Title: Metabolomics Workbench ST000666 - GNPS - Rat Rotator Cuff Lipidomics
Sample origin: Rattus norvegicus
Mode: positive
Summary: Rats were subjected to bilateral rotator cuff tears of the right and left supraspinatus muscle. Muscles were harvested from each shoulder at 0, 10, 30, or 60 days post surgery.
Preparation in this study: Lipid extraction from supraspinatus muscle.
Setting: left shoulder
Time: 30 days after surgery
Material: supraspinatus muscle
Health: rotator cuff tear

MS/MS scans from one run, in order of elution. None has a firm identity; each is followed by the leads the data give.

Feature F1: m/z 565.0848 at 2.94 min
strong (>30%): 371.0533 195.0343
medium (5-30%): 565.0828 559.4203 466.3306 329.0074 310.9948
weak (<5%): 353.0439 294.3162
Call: Ranked ion formulas (unconfirmed): C16H27N2O16P2+ 0.27. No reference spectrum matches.

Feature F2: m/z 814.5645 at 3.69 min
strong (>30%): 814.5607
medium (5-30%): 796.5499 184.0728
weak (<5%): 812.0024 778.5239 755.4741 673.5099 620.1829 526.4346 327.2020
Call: Ion formula probably C44H81NO10P+.
Annotated peaks: 184.0728: C5H15NO4P+ | 796.5499: C44H79NO9P+ (loss of H2O) | 814.5607: C44H81NO10P+ precursor

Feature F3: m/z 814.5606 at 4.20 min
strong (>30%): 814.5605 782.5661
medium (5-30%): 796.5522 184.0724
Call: Ion formula probably C44H81NO10P+.

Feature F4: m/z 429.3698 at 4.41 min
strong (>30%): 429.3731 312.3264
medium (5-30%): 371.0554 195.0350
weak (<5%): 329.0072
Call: Ranked ion formulas (unconfirmed): C24H49N2O4+ 0.09. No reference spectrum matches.

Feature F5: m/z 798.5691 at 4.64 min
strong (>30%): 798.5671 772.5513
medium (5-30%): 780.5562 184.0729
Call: Ion C44H81NO9P+, likely [M+H]+ of C44H80NO9P; structure open.
Annotated peaks: 184.0729: C5H15NO4P+ | 772.5513: C42H79NO9P+ (loss of C2H2) | 780.5562: C44H79NO8P+ (loss of H2O) | 798.5671: C44H81NO9P+ precursor

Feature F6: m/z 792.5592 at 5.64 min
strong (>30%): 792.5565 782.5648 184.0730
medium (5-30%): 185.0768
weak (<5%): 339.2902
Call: Ion formula probably C45H79NO8P+.

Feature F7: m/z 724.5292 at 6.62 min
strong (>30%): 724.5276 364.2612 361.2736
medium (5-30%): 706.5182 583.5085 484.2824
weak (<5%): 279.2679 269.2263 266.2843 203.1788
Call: A weak lead: PE O-36:5, C41H74NO7P, [M+H]+.
Annotated peaks: 203.1788: C15H23+ | 266.2843: C18H36N+ | 269.2263: C20H29+ | 279.2679: C19H35O+ | 361.2736: C23H37O3+ | 364.2612: C18H39NO4P+ | 484.2824: C25H43NO6P+ | 583.5085: C39H67O3+ (loss of C2H8NO4P) | 706.5182: C41H73NO6P+ (loss of H2O) | 724.5276: C41H75NO7P+ precursor

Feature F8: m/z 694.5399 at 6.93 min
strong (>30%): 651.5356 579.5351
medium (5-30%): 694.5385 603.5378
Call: A weak lead: PA 34:0, C37H73O8P, [M+NH4]+.
Annotated peaks: 651.5356: C36H76O7P+ (loss of HNCO) | 694.5385: C37H77NO8P+ precursor
